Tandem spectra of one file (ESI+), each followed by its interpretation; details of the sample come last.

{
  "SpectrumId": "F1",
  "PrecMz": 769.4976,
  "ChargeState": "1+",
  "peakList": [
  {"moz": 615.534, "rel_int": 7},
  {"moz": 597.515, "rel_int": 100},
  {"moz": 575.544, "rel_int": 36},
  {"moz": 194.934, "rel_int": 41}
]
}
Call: Ion formula probably C40H75NaO10P+. Eluted at 43.0 min.
Peak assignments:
615.534 C38H72NaO4+

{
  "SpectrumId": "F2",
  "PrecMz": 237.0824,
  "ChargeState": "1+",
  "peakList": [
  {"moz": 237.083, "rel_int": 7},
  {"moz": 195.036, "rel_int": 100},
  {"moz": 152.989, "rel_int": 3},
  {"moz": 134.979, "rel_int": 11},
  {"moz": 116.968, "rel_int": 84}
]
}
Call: Likely calcium adduct ion: CaC8H21O3S+. Confidence 0.93. Eluted at 43.0 min.

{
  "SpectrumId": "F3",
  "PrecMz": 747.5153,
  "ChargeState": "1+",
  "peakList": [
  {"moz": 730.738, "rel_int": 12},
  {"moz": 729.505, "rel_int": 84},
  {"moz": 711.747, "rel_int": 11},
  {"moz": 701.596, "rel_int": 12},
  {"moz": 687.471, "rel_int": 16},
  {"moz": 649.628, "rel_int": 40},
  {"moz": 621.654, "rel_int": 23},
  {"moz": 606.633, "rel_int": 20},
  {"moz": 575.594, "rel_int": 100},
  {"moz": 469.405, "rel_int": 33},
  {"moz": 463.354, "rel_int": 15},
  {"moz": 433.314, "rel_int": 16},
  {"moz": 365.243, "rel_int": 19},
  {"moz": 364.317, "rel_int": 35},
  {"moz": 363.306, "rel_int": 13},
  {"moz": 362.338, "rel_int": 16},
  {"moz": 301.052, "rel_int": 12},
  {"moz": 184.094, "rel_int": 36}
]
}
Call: Ion formula probably C40H76O10P+. This scan alone may not settle the call. Eluted at 43.0 min.

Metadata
Species: Mus musculus
MS platform: LTQ Orbitrap Velos Pro
Material: lung
Method: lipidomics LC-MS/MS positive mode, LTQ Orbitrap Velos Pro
Time: 1 days
Study: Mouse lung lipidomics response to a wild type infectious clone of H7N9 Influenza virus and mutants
Tags: omics, lipidomics, H7N9
Accession: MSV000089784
